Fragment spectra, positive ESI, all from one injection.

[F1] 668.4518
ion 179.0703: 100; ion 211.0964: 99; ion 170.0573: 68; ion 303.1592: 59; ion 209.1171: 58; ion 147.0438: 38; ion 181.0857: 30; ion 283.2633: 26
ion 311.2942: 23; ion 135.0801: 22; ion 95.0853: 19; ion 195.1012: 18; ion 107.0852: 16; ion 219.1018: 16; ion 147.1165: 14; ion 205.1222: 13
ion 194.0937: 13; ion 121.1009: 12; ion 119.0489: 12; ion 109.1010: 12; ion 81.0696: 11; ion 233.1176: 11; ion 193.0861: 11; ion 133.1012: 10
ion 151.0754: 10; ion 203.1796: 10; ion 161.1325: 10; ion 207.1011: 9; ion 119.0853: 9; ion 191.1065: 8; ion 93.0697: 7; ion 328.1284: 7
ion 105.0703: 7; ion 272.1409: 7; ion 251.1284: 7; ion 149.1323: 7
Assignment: Fragments with one fitting formula: 161.1325 C12H17+, 151.0754 C9H11O2+, 149.1323 C11H17+, 147.1165 C11H15+, 135.0801 C9H11O+, 133.1012 C10H13+, 121.1009 C9H13+, 119.0853 C9H11+, 109.1010 C8H13+, 107.0852 C8H11+, 105.0703 C8H9+, 95.0853 C7H11+, 93.0697 C7H9+, 81.0696 C6H9+. Candidate ion formulas, none certain: C40H62NO7+ (100% of fragment height). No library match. Retention time: 15.8 min.

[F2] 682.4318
ion 317.1748: 100 C19H25O4+; ion 81.0695: 28 C6H9+; ion 276.1365: 28; ion 109.1009: 21 C8H13+; ion 95.0852: 20 C7H11+; ion 275.1280: 18 C16H19O4+; ion 121.1008: 17 C9H13+; ion 277.1802: 15 C17H25O3+
ion 211.0965: 14 C11H15O4+; ion 181.0856: 13 C10H13O3+; ion 149.0959: 13 C10H13O+; ion 203.1793: 10 C15H23+; ion 147.1164: 10 C11H15+; ion 93.0694: 10 C7H9+; ion 133.1007: 10 C10H13+; ion 105.0692: 9 C8H9+
ion 119.0853: 9 C9H11+; ion 107.0852: 9 C8H11+; ion 135.1165: 9 C10H15+; ion 285.1503: 8; ion 303.1583: 8 C18H23O4+; ion 325.1413: 8; ion 337.1422: 8 C21H21O4+; ion 263.0914: 8 C14H15O5+
ion 369.1696: 7 C22H25O5+; ion 149.1324: 7 C11H17+; ion 219.1021: 7 C13H15O3+; ion 359.1481: 7 C20H23O6+; ion 261.1107: 7; ion 254.1303: 6; ion 123.1168: 6 C9H15+; ion 327.1218: 6 C19H19O5+
ion 245.1169: 6 C15H17O3+; ion 247.0595: 6 C13H11O5+; ion 309.1511: 6; ion 117.0701: 5 C9H9+
Assignment: Best ion formula, uncertain: C40H60NO8+. (p = 0.80). Retention time: 16.0 min.

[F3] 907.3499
ion 907.3487: 100 C53H58NaO8P2+ precursor; ion 553.2205: 13; ion 515.1967: 10; ion 444.1757: 4; ion 443.1689: 3; ion 219.1738: 3 C15H23O+; ion 305.9827: 2; ion 583.8523: 2
ion 486.4135: 2; ion 221.8428: 2; ion 197.2336: 2; ion 117.1520: 1; ion 108.9070: 1; ion 94.1079: 1
Assignment: Tentatively CC(C)(c1ccccc1)c1ccc(OP2(=O)OCC3(CO2)COP(=O)(Oc2ccc(C(C)(C)c4ccccc4)cc2C(C)(C)c2ccccc2)OC3)c(C(C)(C)c2ccccc2)c1 (C53H58O8P2, [M+Na]+). Another ion of the same compound would help confirm this. (p = 0.52). Retention time: 16.0 min.

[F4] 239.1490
ion 89.0594: 100 C4H9O2+; ion 123.1170: 10 C9H15+; ion 149.7784: 10; ion 81.0696: 7 C6H9+; ion 169.4299: 6; ion 177.7796: 6; ion 76.6162: 6; ion 89.6280: 5
Assignment: Tentatively pentaethylene glycol, OCCOCCOCCOCCOCCO (C10H22O6, [M+H]+). (p = 0.60). Retention time: 16.0 min.
Chance of each structure for C10H22O6 [M+H]+: pentaethylene glycol, OCCOCCOCCOCCOCCO 0.60 | something else 0.40

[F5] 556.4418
ion 89.0595: 100 C4H9O2+; ion 133.0858: 52 C6H13O3+; ion 311.2954: 11; ion 177.1124: 6 C8H17O4+; ion 87.0436: 5 C4H7O2+
Assignment: Likely Octaethylene glycol monododecyl ether, CCCCCCCCCCCCOCCOCCOCCOCCOCCOCCOCCOCCO or a close isomer (C28H58O9, [M+NH4]+). Class: Organooxygen compounds. (p = 0.71). Retention time: 16.4 min.
Chance of each structure for C28H58O9 [M+NH4]+: Octaethylene glycol monododecyl ether, CCCCCCCCCCCCOCCOCCOCCOCCOCCOCCOCCOCCO 0.71 | something else 0.29

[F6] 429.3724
ion 165.0911: 100 C10H13O2+; ion 163.1117: 16 C11H15O+; ion 191.1067: 15 C12H15O2+; ion 177.0912: 13 C11H13O2+; ion 205.1226: 12 C13H17O2+; ion 149.0961: 10 C10H13O+; ion 219.1385: 7 C14H19O2+; ion 71.0853: 7 C5H11+
ion 175.1118: 6 C12H15O+; ion 95.0852: 6 C7H11+; ion 81.0696: 5 C6H9+; ion 109.1009: 4; ion 187.1117: 4; ion 69.0697: 3; ion 201.1274: 3; ion 85.1009: 3
ion 233.1545: 3; ion 177.1277: 3; ion 139.0749: 2; ion 189.1273: 2; ion 159.1169: 2; ion 137.0962: 2; ion 179.1070: 2
Assignment: C29H49O2+; most likely C29H48O2 as [M+H]+. No structure assigned. Class: Prenol lipids. (p = 0.71). Retention time: 16.4 min.
Chance of each structure for C29H48O2 [M+H]+: C=C(C)CCCC(C)CCCC(C)CCCC1(C)CCc2c(C)c(O)c(C)c(C)c2O1 0.30 | C=C(C)C(CCC(C)CCCC(C)C)CCC1(C)CCc2c(C)c(O)c(C)c(C)c2O1 0.03 | something else 0.67

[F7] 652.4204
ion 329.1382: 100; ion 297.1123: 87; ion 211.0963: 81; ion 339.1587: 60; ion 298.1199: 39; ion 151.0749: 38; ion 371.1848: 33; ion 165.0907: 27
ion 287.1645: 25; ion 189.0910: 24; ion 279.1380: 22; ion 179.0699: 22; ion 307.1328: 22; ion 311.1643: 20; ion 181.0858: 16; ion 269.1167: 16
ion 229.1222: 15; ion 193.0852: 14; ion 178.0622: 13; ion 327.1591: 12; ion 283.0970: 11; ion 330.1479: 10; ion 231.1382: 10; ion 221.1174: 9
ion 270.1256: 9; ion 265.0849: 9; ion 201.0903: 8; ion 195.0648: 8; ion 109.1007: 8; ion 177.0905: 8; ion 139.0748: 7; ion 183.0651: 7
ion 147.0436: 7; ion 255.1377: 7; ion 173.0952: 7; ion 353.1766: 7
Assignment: Fragments with one fitting formula: 109.1007 C8H13+. Candidate ion formulas, none certain: C39H58NO7+ (100% of fragment height). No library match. Retention time: 16.5 min.

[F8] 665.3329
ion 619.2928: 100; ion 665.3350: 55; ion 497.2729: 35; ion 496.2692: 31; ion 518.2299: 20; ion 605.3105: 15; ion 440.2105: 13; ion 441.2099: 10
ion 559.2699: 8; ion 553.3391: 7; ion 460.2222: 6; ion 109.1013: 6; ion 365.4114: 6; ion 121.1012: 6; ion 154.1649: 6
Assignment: Neutral losses: C2H4O2 to 605.3105. Fragments with one fitting formula: 121.1012 C9H13+, 109.1013 C8H13+. No formula scored well. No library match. Retention time: 16.5 min.

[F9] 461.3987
ion 165.0912: 100 C10H13O2+; ion 69.0697: 29 C5H9+; ion 205.1227: 23 C13H17O2+; ion 97.1009: 19 C7H13+; ion 83.0853: 16 C6H11+; ion 71.0853: 15 C5H11+; ion 211.0967: 14; ion 81.0697: 13 C6H9+
ion 191.1067: 12 C12H15O2+; ion 149.0961: 11 C10H13O+; ion 111.1166: 10 C8H15+; ion 177.0917: 9 C11H13O2+; ion 85.1009: 8 C6H13+; ion 95.0857: 7 C7H11+; ion 195.1011: 7 C11H15O3+; ion 163.1118: 6 C11H15O+
ion 181.0863: 5 C10H13O3+; ion 147.0434: 5 C9H7O2+; ion 295.0954: 5; ion 179.0700: 4 C10H11O3+; ion 187.1113: 4 C13H15O+; ion 184.1440: 4; ion 163.0730: 4; ion 183.0650: 4
ion 175.1131: 4; ion 173.0963: 4; ion 329.3743: 4; ion 167.1308: 3; ion 209.1160: 3; ion 327.1224: 3; ion 97.1070: 3
Assignment: C30H53O3+; most likely C30H52O3 as [M+H]+. No structure assigned. Class: Prenol lipids. (p = 0.76). Retention time: 16.6 min.
Chance of each structure for C30H52O3 [M+H]+: Cc1c(C)c2c(c(C)c1OCO)CCC(C)(CCCC(C)CCCC(C)CCCC(C)C)O2 0.08 | Cc1c(C)c2c(c(C)c1O)CC(CO)C(C)(CCCC(C)CCCC(C)CCCC(C)C)O2 0.05 | COC1Cc2c(C)c(O)c(C)c(C)c2OC1(C)CCCC(C)CCCC(C)CCCC(C)C 0.03 | something else 0.84

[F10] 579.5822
ion 310.3106: 100 C20H40NO+; ion 296.2950: 92 C19H38NO+; ion 282.2794: 67 C18H36NO+; ion 324.3260: 56 C21H42NO+; ion 295.3110: 51 C19H39N2+; ion 323.3420: 46 C21H43N2+; ion 313.3216: 30 C19H41N2O+; ion 341.3525: 22 C21H45N2O+
ion 309.3271: 7 C20H41N2+; ion 323.3011: 4; ion 327.3341: 3; ion 310.2689: 3; ion 324.2840: 3; ion 310.3535: 3; ion 89.0599: 2; ion 282.3157: 2
Assignment: Likely N-[2-(heptadecanoylamino)ethyl]octadecanamide, CCCCCCCCCCCCCCCCCC(=O)NCCNC(=O)CCCCCCCCCCCCCCCC or a close isomer (C37H74N2O2, [M+H]+). Class: Fatty Acyls. (p = 0.72). Retention time: 16.9 min.
Chance of each structure for C37H74N2O2 [M+H]+: N-[2-(heptadecanoylamino)ethyl]octadecanamide, CCCCCCCCCCCCCCCCCC(=O)NCCNC(=O)CCCCCCCCCCCCCCCC 0.72 | something else 0.28

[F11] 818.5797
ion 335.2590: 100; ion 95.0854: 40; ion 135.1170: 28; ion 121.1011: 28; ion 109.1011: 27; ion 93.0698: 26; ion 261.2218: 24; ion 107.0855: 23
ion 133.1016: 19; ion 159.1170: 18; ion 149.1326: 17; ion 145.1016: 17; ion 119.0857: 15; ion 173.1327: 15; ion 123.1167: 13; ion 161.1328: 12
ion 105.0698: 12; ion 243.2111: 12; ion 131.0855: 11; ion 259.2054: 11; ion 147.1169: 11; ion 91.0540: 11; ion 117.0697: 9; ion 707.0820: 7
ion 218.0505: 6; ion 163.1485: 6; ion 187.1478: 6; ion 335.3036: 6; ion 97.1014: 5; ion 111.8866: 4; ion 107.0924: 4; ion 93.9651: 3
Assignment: Fragments with one fitting formula: 173.1327 C13H17+, 163.1485 C12H19+, 161.1328 C12H17+, 159.1170 C12H15+, 149.1326 C11H17+, 147.1169 C11H15+, 135.1170 C10H15+, 133.1016 C10H13+, 131.0855 C10H11+, 123.1167 C9H15+, 121.1011 C9H13+, 119.0857 C9H11+, 117.0697 C9H9+, 109.1011 C8H13+, 107.0855 C8H11+, 105.0698 C8H9+, 95.0854 C7H11+, 93.0698 C7H9+, 91.0540 C7H7+. No formula scored well. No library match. Retention time: 17.3 min.

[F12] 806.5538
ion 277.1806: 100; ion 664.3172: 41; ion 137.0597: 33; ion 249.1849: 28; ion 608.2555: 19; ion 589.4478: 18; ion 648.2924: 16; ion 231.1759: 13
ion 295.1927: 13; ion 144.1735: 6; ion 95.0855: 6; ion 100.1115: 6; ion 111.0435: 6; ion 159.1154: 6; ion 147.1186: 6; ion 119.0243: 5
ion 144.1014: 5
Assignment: Fragments with one fitting formula: 137.0597 C8H9O2+, 111.0435 C6H7O2+, 95.0855 C7H11+. No formula scored well. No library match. Retention time: 17.9 min.

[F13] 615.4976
ion 81.0697: 100 C6H9+; ion 89.0595: 94; ion 95.0853: 88 C7H11+; ion 109.1011: 52 C8H13+; ion 121.1011: 49 C9H13+; ion 93.0697: 44 C7H9+; ion 135.1168: 43 C10H15+; ion 133.0859: 39
ion 107.0854: 37 C8H11+; ion 123.1167: 35 C9H15+; ion 261.2216: 35 C18H29O+; ion 133.1011: 34 C10H13+; ion 147.1167: 30 C11H15+; ion 119.0854: 29 C9H11+; ion 149.1323: 29 C11H17+; ion 79.0540: 28 C6H7+
ion 145.1012: 27 C11H13+; ion 159.1168: 27 C12H15+; ion 175.1482: 26 C13H19+; ion 337.2743: 26 C21H37O3+; ion 161.1323: 25 C12H17+; ion 173.1328: 24 C13H17+; ion 131.0855: 24 C10H11+; ion 105.0697: 24 C8H9+
ion 163.1479: 23 C12H19+; ion 83.0853: 21 C6H11+; ion 335.2584: 20 C21H35O3+; ion 97.1011: 17 C7H13+; ion 187.1481: 17 C14H19+; ion 259.2056: 17 C18H27O+; ion 90.0629: 15; ion 91.0541: 14 C7H7+
ion 185.1327: 12 C14H17+; ion 177.1642: 12 C13H21+; ion 523.4498: 12 C36H59O2+ loss of C3H8O3; ion 243.2112: 11 C18H27+
Assignment: Best ion formula, uncertain: C39H67O5+. Retention time: 17.9 min.

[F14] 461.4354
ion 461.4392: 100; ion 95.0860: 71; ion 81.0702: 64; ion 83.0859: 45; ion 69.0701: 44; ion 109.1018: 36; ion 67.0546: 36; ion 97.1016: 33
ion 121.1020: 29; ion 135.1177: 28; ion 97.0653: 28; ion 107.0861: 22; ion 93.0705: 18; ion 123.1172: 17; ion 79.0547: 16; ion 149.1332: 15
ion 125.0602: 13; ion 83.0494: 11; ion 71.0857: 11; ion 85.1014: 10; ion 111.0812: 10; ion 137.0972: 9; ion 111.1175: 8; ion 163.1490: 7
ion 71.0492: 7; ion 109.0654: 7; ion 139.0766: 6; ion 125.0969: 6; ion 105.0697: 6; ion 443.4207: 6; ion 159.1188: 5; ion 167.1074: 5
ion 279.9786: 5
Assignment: Fragments with one fitting formula: 123.1172 C9H15+, 105.0697 C8H9+, 85.1014 C6H13+, 83.0859 C6H11+, 83.0494 C5H7O+, 81.0702 C6H9+, 71.0857 C5H11+, 71.0492 C4H7O+, 69.0701 C5H9+, 67.0546 C5H7+. No formula scored well. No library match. Retention time: 18.0 min.

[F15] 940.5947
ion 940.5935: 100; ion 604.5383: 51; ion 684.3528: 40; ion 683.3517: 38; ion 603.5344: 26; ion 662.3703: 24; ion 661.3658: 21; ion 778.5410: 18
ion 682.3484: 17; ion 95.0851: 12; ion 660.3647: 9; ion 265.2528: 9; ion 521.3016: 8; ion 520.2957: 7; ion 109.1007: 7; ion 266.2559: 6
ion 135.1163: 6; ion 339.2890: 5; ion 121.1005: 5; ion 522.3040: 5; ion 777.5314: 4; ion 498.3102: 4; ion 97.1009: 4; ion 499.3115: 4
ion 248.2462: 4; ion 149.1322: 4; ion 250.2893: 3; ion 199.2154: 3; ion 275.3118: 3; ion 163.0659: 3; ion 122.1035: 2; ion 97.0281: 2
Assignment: Neutral losses: C6H10O5 to 778.5410. Fragments with one fitting formula: 149.1322 C11H17+, 135.1163 C10H15+, 109.1007 C8H13+, 97.1009 C7H13+, 95.0851 C7H11+. No formula scored well. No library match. Retention time: 18.1 min.

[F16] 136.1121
ion 136.1131: 100 C9H14N+ precursor; ion 121.0894: 47 C8H11N+•; ion 67.0545: 12 C5H7+ loss of C4H7N; ion 120.0816: 4 C8H10N+ loss of CH4; ion 91.0546: 3 C7H7+ loss of C2H7N; ion 55.0546: 3 C4H7+ loss of C5H7N; ion 93.0707: 2 C7H9+ loss of C2H5N; ion 109.0768: 2
ion 95.0860: 2 C7H11+ loss of C2H3N; ion 107.0732: 2; ion 134.0973: 2; ion 79.0546: 1; ion 65.0387: 1; ion 93.0575: 1; ion 109.0114: 1
Assignment: Best ion formula, uncertain: C9H14N+. The call may need more than this one scan. (p = 0.84). Retention time: 18.2 min.

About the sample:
Organism: Piper
Instrument: Orbitrap ID-X
Preparation in this study: Leaf tissue extracted with ethanol/water (75:25); LC-HRMS on Orbitrap ID-X, dd-MS2 acquisition, 1 uL injection.
Extract: ethanol/water 75:25
Material: leaf
Method: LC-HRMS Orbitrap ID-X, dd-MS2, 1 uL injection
Data set: Piper Plants LC-HRMS Screening
